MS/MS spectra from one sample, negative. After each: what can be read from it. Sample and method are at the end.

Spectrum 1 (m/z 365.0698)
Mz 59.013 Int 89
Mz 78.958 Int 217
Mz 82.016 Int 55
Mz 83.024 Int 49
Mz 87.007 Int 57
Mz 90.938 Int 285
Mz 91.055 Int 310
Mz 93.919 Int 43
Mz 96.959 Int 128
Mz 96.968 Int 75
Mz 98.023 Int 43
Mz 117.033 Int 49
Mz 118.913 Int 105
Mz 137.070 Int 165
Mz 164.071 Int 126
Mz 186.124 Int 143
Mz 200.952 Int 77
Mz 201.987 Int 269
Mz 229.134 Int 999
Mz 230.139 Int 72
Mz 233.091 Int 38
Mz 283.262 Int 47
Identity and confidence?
Low-mass fragments fit 91.055 C7H7-, 87.007 C3H3O3-, 59.013 C2H3O2-.

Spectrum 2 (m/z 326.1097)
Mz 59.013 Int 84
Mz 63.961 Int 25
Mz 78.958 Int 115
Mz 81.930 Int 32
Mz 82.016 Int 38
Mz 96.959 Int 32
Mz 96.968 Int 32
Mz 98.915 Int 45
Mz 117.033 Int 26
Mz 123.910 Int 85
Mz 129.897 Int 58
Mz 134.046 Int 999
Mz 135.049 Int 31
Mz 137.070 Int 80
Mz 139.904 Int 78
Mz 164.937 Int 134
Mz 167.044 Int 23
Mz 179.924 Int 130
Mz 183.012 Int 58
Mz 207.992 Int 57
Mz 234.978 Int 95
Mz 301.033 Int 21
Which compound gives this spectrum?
[M+CH3COO]- of C10H13N5O4; a weak lead is Adenosine, Nc1ncnc2c1ncn2C1OC(CO)C(O)C1O or something close to it. Confidence 0.68.
Annotated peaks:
59.013 = C2H3O2-
134.046 = C5H4N5-

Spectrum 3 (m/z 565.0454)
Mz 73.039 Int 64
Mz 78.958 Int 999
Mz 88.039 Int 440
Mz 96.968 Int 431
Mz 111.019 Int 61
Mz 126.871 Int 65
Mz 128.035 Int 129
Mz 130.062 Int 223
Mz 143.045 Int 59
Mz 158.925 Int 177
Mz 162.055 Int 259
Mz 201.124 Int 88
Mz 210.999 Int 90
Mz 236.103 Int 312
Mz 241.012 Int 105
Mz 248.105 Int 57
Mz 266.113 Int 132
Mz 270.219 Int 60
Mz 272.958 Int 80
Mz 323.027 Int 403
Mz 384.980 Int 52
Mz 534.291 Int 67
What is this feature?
[M-H]- of C15H24N2O17P2; a weak lead is Uridine diphosphate glucose, O=c1nc(O)ccn1C1OC(COP(=O)(O)OP(=O)(O)OC2OC(CO)C(O)C(O)C2O)C(O)C1O or something close to it. Confidence 0.60.
Annotated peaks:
73.039 = C2H5N2O-
78.958 = O3P-
88.039 = C3H6NO2-
96.968 = H2O4P-
111.019 = C4H3N2O2-
128.035 = C5H6NO3-
143.045 = C5H7N2O3-
162.055 = C9H8NO2-
201.124 = C9H17N2O3-
210.999 = C5H8O7P-
236.103 = C9H19NO4P-
384.980 = C10H10O14P-
Structure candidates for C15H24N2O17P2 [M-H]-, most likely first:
Uridine diphosphate glucose, O=c1nc(O)ccn1C1OC(COP(=O)(O)OP(=O)(O)OC2OC(CO)C(O)C(O)C2O)C(O)C1O (60%)
O=c1ccn(C2OC(COP(=O)(O)OP(=O)(O)OC3OC(C(O)CO)C(O)C3O)C(O)C2O)c(=O)[nH]1 (10%)
O=CC(O)C(O)C(O)C(CO)OP(=O)(OCC1OC(n2ccc(=O)[nH]c2=O)C(O)C1O)OP(=O)(O)O (10%)
O=c1ccn(C2OC(COP(=O)(O)OP(=O)(O)OCC3(O)OC(CO)C(O)C3O)C(O)C2O)c(=O)[nH]1 (4%)
O=c1ccn(C2OC(COP(=O)(O)OP(=O)(O)OC3(CO)OCC(O)C(O)C3O)C(O)C2O)c(=O)[nH]1 (4%)
none of these (12%)

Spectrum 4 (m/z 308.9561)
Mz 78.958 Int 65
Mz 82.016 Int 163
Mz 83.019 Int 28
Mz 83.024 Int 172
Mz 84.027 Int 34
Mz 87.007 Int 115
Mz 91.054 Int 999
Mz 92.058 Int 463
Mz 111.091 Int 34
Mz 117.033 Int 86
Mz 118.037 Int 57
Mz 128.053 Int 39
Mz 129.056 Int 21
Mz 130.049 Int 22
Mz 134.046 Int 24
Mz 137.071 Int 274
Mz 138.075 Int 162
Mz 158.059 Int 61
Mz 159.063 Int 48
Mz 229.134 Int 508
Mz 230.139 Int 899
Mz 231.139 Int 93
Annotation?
Low-mass fragments fit 91.054 C7H7-, 87.007 C3H3O3-, 83.024 C3H3N2O-.

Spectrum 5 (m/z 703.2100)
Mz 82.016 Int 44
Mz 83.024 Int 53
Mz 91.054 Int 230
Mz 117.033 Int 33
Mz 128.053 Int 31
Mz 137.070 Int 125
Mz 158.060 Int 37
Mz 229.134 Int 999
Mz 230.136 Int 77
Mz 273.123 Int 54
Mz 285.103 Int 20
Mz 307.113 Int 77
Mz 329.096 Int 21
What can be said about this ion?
Tentative composition C32H39N4O10S2-.

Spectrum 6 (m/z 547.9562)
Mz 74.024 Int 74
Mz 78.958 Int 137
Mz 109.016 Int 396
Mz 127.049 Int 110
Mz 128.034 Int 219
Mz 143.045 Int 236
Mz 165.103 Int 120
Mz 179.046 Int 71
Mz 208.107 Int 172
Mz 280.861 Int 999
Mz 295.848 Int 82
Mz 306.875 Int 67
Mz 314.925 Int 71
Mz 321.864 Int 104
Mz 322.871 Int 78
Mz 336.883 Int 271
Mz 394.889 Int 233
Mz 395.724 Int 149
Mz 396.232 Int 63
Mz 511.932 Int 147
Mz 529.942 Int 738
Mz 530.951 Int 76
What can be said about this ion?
Likely inorganic or metal-containing ion. Confidence 0.80.

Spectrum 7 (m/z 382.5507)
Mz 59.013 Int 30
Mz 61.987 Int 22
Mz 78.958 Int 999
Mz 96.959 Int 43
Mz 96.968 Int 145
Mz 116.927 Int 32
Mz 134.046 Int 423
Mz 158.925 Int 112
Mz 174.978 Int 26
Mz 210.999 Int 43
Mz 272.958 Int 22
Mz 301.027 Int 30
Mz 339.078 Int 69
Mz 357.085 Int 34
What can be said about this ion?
Likely inorganic or metal-containing ion. Confidence 0.80.

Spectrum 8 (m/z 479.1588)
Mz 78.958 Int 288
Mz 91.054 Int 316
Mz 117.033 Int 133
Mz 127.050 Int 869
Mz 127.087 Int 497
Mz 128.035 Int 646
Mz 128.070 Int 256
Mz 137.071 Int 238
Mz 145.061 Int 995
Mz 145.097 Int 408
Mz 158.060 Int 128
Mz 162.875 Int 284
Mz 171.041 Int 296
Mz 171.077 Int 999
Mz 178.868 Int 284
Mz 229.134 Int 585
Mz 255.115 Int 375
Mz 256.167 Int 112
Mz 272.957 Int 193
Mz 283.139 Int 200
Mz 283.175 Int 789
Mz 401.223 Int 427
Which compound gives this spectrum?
Likely formula C21H28N4O7S ([M-H]-, ion C21H27N4O7S-). Class: Carboxylic acids and derivatives. Confidence 0.76.
Annotated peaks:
91.054 = C7H7-
117.033 = C8H5O-
127.050 = C5H7N2O2-
127.087 = C6H11N2O-
128.035 = C5H6NO3-
128.070 = C6H10NO2-
137.071 = C7H9N2O-
145.061 = C5H9N2O3-
145.097 = C6H13N2O2-
158.060 = C10H8NO-
171.041 = C6H7N2O4-
171.077 = C7H11N2O3-
255.115 = C12H19N2O2S-
283.139 = C12H19N4O4-
283.175 = C13H23N4O3-

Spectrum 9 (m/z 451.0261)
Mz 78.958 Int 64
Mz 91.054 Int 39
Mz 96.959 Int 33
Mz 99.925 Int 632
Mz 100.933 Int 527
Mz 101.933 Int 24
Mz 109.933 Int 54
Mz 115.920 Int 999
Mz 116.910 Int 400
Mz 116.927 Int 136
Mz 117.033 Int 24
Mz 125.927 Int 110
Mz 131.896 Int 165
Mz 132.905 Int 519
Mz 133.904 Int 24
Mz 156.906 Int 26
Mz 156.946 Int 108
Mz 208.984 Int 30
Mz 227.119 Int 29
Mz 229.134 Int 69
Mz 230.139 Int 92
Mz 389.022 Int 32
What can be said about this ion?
Likely inorganic or metal-containing ion. Confidence 0.80.

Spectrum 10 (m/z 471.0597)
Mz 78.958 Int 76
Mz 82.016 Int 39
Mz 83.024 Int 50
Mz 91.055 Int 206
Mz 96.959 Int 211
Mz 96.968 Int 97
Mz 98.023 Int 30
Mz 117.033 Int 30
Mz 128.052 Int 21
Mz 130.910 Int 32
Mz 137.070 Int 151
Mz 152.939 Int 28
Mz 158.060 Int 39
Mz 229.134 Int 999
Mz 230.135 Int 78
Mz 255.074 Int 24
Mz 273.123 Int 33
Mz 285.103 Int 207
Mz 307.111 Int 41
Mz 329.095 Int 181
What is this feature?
Low-mass fragments fit 91.055 C7H7-, 83.024 C3H3N2O-.

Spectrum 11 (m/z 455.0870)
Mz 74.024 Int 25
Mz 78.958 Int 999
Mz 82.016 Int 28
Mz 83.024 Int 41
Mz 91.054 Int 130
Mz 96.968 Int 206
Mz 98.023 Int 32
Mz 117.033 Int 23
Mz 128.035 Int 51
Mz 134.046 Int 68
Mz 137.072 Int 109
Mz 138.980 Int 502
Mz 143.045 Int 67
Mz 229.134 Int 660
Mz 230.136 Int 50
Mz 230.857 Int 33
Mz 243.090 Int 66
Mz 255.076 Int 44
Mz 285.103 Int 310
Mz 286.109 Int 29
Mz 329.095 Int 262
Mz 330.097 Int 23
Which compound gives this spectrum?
Low-mass fragments fit 143.045 C5H7N2O3-, 137.072 C7H9N2O-, 91.054 C7H7-.

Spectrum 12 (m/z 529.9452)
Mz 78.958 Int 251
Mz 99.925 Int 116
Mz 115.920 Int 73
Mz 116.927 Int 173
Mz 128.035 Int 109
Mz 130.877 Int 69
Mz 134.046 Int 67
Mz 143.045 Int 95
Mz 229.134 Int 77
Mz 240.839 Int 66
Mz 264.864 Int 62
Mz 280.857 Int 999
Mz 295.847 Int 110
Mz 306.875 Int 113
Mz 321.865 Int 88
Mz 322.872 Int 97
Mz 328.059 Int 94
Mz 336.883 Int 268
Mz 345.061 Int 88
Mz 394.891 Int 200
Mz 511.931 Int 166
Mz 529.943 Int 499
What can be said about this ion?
Likely inorganic or metal-containing ion. Confidence 0.80.

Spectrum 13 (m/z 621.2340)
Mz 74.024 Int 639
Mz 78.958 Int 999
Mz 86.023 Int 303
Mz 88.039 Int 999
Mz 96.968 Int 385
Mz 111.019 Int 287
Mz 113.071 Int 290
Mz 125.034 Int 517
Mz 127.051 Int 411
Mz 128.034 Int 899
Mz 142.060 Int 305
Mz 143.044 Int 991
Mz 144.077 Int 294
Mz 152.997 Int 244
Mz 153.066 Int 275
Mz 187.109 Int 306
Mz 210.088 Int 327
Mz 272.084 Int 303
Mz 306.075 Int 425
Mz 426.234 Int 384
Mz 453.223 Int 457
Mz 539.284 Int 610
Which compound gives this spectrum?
Low-mass fragments fit 153.066 C7H9N2O2-, 128.034 C5H6NO3-, 113.071 C5H9N2O-, 111.019 C4H3N2O2-, 88.039 C3H6NO2-, 86.023 C3H4NO2-, 74.024 C2H4NO2-. Often a marker: 74.024 (glycinate); isomers are possible.

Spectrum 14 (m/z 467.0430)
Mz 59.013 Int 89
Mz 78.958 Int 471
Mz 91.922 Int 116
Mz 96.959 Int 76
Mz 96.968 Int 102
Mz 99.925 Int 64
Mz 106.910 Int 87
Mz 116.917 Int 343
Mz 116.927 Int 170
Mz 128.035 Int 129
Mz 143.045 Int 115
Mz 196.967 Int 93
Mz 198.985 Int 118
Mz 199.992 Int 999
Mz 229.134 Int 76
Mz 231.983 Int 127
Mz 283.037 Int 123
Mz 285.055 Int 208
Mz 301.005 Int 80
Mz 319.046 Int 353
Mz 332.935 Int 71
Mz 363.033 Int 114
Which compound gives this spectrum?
Low-mass fragments fit 143.045 C5H7N2O3-, 128.035 C5H6NO3-, 59.013 C2H3O2-.

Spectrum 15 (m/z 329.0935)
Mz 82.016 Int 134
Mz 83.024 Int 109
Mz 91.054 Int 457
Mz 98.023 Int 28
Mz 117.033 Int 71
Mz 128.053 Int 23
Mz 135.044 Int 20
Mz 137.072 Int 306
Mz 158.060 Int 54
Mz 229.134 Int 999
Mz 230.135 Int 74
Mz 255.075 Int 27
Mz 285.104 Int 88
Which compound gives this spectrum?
Tentative composition C15H18N2NaO3S-. Another ion of the same compound would help confirm this. Confidence 0.89.
Annotated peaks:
82.016 = C3H2N2O-•
83.024 = C3H3N2O-
91.054 = C7H7-
117.033 = C8H5O-
137.072 = C7H9N2O-
158.060 = C10H8NO-

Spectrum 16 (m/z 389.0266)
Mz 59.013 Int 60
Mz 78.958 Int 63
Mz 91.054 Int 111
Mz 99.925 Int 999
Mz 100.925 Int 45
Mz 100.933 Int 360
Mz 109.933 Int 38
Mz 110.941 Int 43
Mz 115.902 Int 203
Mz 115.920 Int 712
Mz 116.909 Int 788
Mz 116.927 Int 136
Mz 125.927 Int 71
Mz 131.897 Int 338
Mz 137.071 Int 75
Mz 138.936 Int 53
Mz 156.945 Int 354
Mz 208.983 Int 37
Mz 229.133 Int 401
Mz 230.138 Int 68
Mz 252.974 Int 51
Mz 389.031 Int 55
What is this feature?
Likely inorganic or metal-containing ion. Confidence 0.80.

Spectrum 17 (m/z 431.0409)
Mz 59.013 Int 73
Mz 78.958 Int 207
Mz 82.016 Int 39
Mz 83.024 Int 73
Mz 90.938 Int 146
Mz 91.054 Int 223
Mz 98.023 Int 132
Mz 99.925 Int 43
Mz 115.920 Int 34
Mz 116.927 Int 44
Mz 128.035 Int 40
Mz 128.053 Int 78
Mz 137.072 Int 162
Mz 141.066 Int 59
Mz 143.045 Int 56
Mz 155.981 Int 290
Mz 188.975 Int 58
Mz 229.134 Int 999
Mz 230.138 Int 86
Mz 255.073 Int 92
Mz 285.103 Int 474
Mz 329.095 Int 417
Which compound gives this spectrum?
Low-mass fragments fit 143.045 C5H7N2O3-, 141.066 C6H9N2O2-, 137.072 C7H9N2O-, 98.023 C4H4NO2-, 91.054 C7H7-, 83.024 C3H3N2O-.

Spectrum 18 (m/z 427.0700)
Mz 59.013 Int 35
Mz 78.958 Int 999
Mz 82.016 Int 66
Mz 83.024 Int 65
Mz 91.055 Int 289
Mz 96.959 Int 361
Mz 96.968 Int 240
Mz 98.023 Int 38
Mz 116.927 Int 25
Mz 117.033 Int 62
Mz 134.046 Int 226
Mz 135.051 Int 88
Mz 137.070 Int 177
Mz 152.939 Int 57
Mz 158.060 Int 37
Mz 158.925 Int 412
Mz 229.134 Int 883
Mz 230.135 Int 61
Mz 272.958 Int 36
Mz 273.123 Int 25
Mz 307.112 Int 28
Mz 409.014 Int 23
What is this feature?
Low-mass fragments fit 91.055 C7H7-, 83.024 C3H3N2O-.

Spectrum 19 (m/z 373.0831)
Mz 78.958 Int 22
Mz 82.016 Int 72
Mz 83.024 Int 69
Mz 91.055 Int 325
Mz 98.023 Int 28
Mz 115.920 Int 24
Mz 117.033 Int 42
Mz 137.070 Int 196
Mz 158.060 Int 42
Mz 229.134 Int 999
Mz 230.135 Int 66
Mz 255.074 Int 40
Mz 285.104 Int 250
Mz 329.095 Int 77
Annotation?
Low-mass fragments fit 91.055 C7H7-, 83.024 C3H3N2O-.

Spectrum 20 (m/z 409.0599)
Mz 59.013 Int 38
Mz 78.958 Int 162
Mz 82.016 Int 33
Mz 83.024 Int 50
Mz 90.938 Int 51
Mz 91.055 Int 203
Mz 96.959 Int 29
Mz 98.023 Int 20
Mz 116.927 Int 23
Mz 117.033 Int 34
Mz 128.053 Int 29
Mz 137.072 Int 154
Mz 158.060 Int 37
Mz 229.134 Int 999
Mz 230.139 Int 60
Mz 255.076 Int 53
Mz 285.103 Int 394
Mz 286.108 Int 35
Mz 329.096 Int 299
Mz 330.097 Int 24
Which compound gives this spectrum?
Low-mass fragments fit 137.072 C7H9N2O-, 91.055 C7H7-, 83.024 C3H3N2O-.

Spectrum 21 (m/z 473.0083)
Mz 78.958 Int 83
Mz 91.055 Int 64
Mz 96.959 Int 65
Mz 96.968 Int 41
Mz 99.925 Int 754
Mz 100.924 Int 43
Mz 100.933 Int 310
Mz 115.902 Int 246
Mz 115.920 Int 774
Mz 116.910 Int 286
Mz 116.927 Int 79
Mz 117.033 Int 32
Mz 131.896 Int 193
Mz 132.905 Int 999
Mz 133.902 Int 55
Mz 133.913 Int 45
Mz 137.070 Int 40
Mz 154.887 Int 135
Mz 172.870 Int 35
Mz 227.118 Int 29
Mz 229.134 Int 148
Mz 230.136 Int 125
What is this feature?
Likely inorganic or metal-containing ion. Confidence 0.80.

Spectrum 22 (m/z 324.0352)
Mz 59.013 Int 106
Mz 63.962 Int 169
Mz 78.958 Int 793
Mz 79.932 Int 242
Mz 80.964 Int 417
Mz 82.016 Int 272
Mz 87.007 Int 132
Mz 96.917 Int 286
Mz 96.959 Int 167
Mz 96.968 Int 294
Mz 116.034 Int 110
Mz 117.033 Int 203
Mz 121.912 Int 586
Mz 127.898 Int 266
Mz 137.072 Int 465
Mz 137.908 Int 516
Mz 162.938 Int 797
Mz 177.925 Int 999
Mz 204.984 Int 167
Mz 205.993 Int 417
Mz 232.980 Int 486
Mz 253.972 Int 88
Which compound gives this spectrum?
Likely inorganic or metal-containing ion. Confidence 0.80.

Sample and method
Organism listed for the study: Rattus norvegicus
Acquired on: Thermo Q Exactive HF-X Orbitrap
Method: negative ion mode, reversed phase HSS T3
This injection: material: Rat H9C2 cell line; chromatography: Reversed phase; ACQUITY UPLC HSS T3 (100 x 2.1mm,1.8um)
Project: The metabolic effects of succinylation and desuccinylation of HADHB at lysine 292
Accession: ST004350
